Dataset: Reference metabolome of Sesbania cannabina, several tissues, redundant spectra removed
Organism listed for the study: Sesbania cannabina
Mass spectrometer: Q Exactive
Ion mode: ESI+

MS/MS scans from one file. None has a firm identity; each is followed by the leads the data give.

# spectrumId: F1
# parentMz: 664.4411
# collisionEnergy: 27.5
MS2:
(67.0550, 0.10) (C5H7+); (69.0341, 0.06) (C4H5O+); (79.0550, 0.09) (C6H7+); (81.0705, 0.16) (C6H9+); (85.0291, 0.24) (C4H5O2+); (91.0546, 0.08) (C7H7+); (93.0702, 0.06) (C7H9+); (95.0859, 0.08) (C7H11+);
(105.0703, 0.14) (C8H9+); (107.0860, 0.07) (C8H11+); (109.0651, 0.05) (C7H9O+); (119.0858, 0.16) (C9H11+); (123.1169, 0.32) (C9H15+); (131.0860, 0.05) (C10H11+); (133.0648, 0.07) (C9H9O+); (133.1013, 0.05) (C10H13+);
(145.1012, 0.18) (C11H13+); (147.1168, 0.30) (C11H15+); (156.0931, 0.06); (171.1172, 0.08) (C13H15+); (189.1274, 1.00) (C13H17O+); (207.1381, 0.23) (C13H19O2+)
//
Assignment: Likely formula C37H58O9 ([M+NH4]+, ion C37H62NO9+).

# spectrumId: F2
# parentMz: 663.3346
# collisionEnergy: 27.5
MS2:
(67.0550, 0.01) (C5H7+); (79.0549, 0.01) (C6H7+); (81.0704, 0.01) (C6H9+); (85.0289, 0.01) (C4H5O2+); (91.0547, 0.01) (C7H7+); (93.0704, 0.01) (C7H9+); (95.0859, 0.01) (C7H11+); (105.0703, 0.01) (C8H9+);
(107.0859, 0.01) (C8H11+); (109.1016, 0.01) (C8H13+); (119.0857, 0.01) (C9H11+); (121.1017, 0.01) (C9H13+); (131.0855, 0.01) (C10H11+); (187.1489, 0.01) (C14H19+); (243.0853, 0.01); (423.3264, 0.01) (C29H43O2+);
(445.2574, 0.01); (501.2805, 0.02); (617.3674, 0.02); (620.2314, 0.01); (621.2440, 0.01); (663.3347, 1.00) (precursor)
//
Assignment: Tentative composition C33H52NaO12+.

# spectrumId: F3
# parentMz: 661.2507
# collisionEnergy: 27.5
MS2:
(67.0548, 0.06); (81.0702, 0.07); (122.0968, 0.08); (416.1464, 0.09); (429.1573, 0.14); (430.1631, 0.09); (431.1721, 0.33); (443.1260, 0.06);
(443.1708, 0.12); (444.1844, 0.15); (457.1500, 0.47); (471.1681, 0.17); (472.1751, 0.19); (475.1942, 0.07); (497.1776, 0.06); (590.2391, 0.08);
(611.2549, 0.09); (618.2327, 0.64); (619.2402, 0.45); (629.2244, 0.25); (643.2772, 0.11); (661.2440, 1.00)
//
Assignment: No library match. No confident formula. Precursor loses CH4O to 629.2244, C2H2O to 619.2402. Fragments with one fitting formula: 122.0968 C8H12N+, 81.0702 C6H9+, 67.0548 C5H7+.

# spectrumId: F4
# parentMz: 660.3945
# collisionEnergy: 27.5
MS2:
(55.0551, 0.07) (C4H7+); (57.0344, 0.05) (C3H5O+); (67.0550, 0.34) (C5H7+); (69.0707, 0.12) (C5H9+); (79.0549, 0.21) (C6H7+); (81.0705, 0.43) (C6H9+); (83.0862, 0.10) (C6H11+); (91.0548, 0.16) (C7H7+);
(93.0703, 0.31) (C7H9+); (95.0861, 0.12) (C7H11+); (105.0703, 0.08) (C8H9+); (107.0859, 0.19) (C8H11+); (117.0700, 0.07) (C9H9+); (121.1012, 0.09) (C9H13+); (131.0855, 0.09) (C10H11+); (133.1015, 0.08) (C10H13+);
(149.1326, 0.13) (C11H17+); (159.1167, 0.06) (C12H15+); (195.1381, 0.07) (C12H19O2+); (269.1744, 0.28) (C15H25O4+); (445.2946, 0.13); (463.3051, 1.00) (C27H43O6+)
//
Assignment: Likely formula C33H54O12 ([M+NH4]+, ion C33H58NO12+).

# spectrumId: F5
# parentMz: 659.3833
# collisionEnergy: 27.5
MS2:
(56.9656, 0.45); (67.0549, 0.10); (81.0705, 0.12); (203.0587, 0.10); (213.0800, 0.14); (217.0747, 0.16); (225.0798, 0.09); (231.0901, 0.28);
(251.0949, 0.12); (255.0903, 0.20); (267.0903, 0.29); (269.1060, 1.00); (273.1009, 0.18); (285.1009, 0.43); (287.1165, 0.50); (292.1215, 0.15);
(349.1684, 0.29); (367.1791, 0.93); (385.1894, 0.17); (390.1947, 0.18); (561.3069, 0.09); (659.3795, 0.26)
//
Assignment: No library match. No confident formula.

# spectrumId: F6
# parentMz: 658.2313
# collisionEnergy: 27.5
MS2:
(81.0342, 0.05) (C5H5O+); (86.0969, 0.02); (91.0548, 0.04); (119.0492, 0.03); (122.0364, 0.04); (137.0597, 1.00) (C8H9O2+); (147.0440, 0.04); (151.0390, 0.04);
(161.0598, 0.05) (C10H9O2+); (175.0754, 0.10) (C11H11O2+); (184.0733, 0.06); (187.0749, 0.02); (193.0318, 0.03); (205.0859, 0.12) (C12H13O3+); (217.0859, 0.03); (235.0965, 0.03)
//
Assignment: Tentative composition C33H40NO11S+.

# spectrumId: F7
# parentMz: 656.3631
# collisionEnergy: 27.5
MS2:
(55.0550, 0.26) (C4H7+); (67.0550, 0.33) (C5H7+); (79.0550, 0.32) (C6H7+); (81.0705, 0.25) (C6H9+); (83.0862, 0.17) (C6H11+); (91.0547, 0.24) (C7H7+); (93.0704, 0.25) (C7H9+); (97.1016, 0.29) (C7H13+);
(105.0703, 0.25) (C8H9+); (107.0858, 0.15) (C8H11+); (117.0702, 0.38) (C9H9+); (119.0857, 0.16) (C9H11+); (125.0962, 0.30) (C8H13O+); (129.0702, 0.17) (C10H9+); (131.0855, 0.27) (C10H11+); (189.1125, 0.16) (C9H17O4+);
(215.1428, 0.48) (C15H19O+); (227.1270, 0.18) (C12H19O4+); (367.2269, 0.17); (441.2636, 0.60); (459.2739, 1.00) (C27H39O6+); (477.2861, 0.17) (C27H41O7+)
//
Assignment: Likely formula C33H50O12 ([M+NH4]+, ion C33H54NO12+).

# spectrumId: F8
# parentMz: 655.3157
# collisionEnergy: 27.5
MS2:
(55.0551, 0.22) (C4H7+); (57.0707, 0.20) (C4H9+); (71.0498, 0.04) (C4H7O+); (83.0497, 1.00) (C5H7O+); (91.0545, 0.06) (C7H7+); (98.9847, 0.05) (H4O4P+); (128.0619, 0.08); (129.0700, 0.13) (C10H9+);
(147.0804, 0.10) (C10H11O+); (147.1168, 0.15) (C11H15+); (175.0154, 0.47) (C6H8O4P+); (181.0259, 0.63) (C5H10O5P+); (227.0464, 0.28) (C10H12O4P+); (257.0579, 0.07) (C11H14O5P+); (283.1097, 0.06) (C14H20O4P+); (313.1195, 0.42) (C15H22O5P+);
(369.1825, 0.22) (C19H30O5P+); (487.1280, 0.05) (C21H29O9P2+); (543.1904, 0.64) (C25H37O9P2+); (597.3534, 0.05); (599.2526, 0.83) (C29H45O9P2+ (loss of C4H8)); (655.3099, 0.27) (precursor)
//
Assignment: Tentative composition C33H53O9P2+.
Structure candidates for C33H52O9P2 [M+H]+, most likely first: CC(C)(C)c1ccc(OP(=O)(O)OCC2(CO)COP(=O)(Oc3ccc(C(C)(C)C)cc3C(C)(C)C)OC2)c(C(C)(C)C)c1 (in silico), p=0.13 | something else, p=0.87

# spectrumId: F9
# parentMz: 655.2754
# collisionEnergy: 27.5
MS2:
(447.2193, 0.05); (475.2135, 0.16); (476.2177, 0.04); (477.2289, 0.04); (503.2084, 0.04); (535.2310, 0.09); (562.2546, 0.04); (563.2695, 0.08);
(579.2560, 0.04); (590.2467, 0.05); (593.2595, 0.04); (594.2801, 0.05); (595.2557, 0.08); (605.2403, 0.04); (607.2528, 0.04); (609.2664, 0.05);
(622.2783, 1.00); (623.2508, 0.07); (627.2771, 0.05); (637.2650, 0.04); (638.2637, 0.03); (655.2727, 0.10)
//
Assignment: Tentative composition C36H39N4O8+.

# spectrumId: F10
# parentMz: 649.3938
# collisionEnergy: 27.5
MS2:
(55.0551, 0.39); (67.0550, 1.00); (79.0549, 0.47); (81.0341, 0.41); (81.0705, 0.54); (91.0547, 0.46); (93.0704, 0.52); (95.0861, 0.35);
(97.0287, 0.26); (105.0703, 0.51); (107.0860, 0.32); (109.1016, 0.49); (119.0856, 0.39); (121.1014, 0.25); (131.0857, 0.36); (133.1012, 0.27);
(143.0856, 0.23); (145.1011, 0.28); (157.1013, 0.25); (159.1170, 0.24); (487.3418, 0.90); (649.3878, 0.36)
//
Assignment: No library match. No confident formula. Precursor loses C6H10O5 to 487.3418. Fragments with one fitting formula: 159.1170 C12H15+, 157.1013 C12H13+, 145.1011 C11H13+, 143.0856 C11H11+, 133.1012 C10H13+, 131.0857 C10H11+, 121.1014 C9H13+, 119.0856 C9H11+, 109.1016 C8H13+, 107.0860 C8H11+, 105.0703 C8H9+, 97.0287 C5H5O2+, 95.0861 C7H11+, 93.0704 C7H9+, 91.0547 C7H7+.

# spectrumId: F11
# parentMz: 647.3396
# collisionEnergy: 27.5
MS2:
(55.0550, 0.02) (C4H7+); (67.0551, 0.06) (C5H7+); (69.0340, 0.01) (C4H5O+); (69.0705, 0.02) (C5H9+); (79.0548, 0.03) (C6H7+); (81.0340, 0.02) (C5H5O+); (81.0704, 0.03) (C6H9+); (91.0548, 0.04) (C7H7+);
(93.0703, 0.03) (C7H9+); (95.0496, 0.01) (C6H7O+); (95.0858, 0.02) (C7H11+); (105.0705, 0.03) (C8H9+); (107.0496, 0.02) (C7H7O+); (107.0859, 0.02) (C8H11+); (109.1018, 0.03) (C8H13+); (119.0857, 0.03) (C9H11+);
(121.1013, 0.01) (C9H13+); (131.0855, 0.01) (C10H11+); (133.1011, 0.02) (C10H13+); (275.2009, 0.04) (C18H27O2+); (485.2859, 0.02) (C27H42NaO6+); (647.3391, 1.00) (precursor)
//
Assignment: Likely formula C33H52O11 ([M+Na]+, ion C33H52NaO11+).

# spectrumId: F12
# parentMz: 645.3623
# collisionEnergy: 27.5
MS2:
(81.0705, 0.45) (C6H9+); (93.0703, 0.36) (C7H9+); (95.0860, 0.88) (C7H11+); (105.0703, 0.63) (C8H9+); (107.0859, 0.65) (C8H11+); (119.0857, 0.95) (C9H11+); (121.1014, 0.46) (C9H13+); (133.1012, 0.72) (C10H13+);
(145.1011, 0.63) (C11H13+); (147.1168, 0.60) (C11H15+); (159.1169, 0.43) (C12H15+); (161.1321, 0.37) (C12H17+); (173.1323, 0.39) (C13H17+); (175.1480, 0.67) (C13H19+); (187.1481, 1.00) (C14H19+); (189.1637, 0.95) (C14H21+);
(201.1637, 0.55) (C15H21+); (203.1794, 0.81) (C15H23+); (395.3316, 0.37) (C28H43O+); (423.3253, 0.81) (C29H43O2+); (581.3459, 0.41) (C35H49O7+ (loss of CH2O2 + H2O)); (645.3638, 0.52) (precursor)
//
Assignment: Tentatively CC1(C)CCC2(C(=O)O)CCC3(C)C(=CCC4C5(C)CC(O)C(OC6OC(C(=O)O)C(O)C(O)C6O)C(C)(C=O)C5CCC43C)C2C1 or a related isomer (C36H54O11, [M+H-H2O]+).

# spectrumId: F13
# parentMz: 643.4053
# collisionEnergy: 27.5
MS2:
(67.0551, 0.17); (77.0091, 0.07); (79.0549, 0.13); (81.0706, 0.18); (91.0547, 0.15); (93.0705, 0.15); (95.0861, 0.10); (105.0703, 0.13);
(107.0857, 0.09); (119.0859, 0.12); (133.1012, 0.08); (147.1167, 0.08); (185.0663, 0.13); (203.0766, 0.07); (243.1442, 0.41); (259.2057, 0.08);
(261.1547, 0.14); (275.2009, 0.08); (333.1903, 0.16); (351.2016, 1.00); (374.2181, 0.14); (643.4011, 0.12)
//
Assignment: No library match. No confident formula. Fragments with one fitting formula: 147.1167 C11H15+, 133.1012 C10H13+, 119.0859 C9H11+, 107.0857 C8H11+, 105.0703 C8H9+, 95.0861 C7H11+, 93.0705 C7H9+, 91.0547 C7H7+.

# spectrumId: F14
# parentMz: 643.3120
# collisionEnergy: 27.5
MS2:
(67.0550, 0.03); (261.1373, 0.04); (377.1767, 0.04) (C25H21N4+); (391.1903, 0.06) (C25H27O4+); (392.1987, 0.04); (395.1853, 0.05) (C24H27O5+); (405.2064, 0.03); (406.2172, 0.05) (C29H28NO+);
(407.2220, 0.06); (409.2017, 0.07); (421.2404, 0.04); (423.2170, 0.06); (465.2265, 0.14) (C28H33O6+); (479.2425, 0.04) (C29H35O6+); (511.2728, 0.11) (C33H37NO4+•); (537.2498, 0.04);
(567.2966, 0.27) (C34H39N4O4+ (loss of C2H4O3)); (583.2908, 0.07) (C34H39N4O5+ (loss of C2H4O2)); (584.2943, 0.04); (599.3226, 1.00) (C35H43N4O5+ (loss of CO2)); (600.3235, 0.04); (643.3078, 0.06) (precursor)
//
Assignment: Tentative composition C36H43N4O7+.

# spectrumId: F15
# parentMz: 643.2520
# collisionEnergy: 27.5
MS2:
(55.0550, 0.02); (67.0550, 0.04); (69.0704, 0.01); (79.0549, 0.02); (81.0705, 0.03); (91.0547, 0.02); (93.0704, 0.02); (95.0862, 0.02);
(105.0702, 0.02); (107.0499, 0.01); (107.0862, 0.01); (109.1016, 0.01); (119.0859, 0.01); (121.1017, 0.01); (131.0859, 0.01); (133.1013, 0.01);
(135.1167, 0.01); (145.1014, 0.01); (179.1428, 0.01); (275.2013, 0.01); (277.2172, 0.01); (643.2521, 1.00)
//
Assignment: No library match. No confident formula. Fragments with one fitting formula: 145.1014 C11H13+, 135.1167 C10H15+, 133.1013 C10H13+, 131.0859 C10H11+, 121.1017 C9H13+, 119.0859 C9H11+, 109.1016 C8H13+, 107.0862 C8H11+, 105.0702 C8H9+, 93.0704 C7H9+, 91.0547 C7H7+, 69.0704 C5H9+.
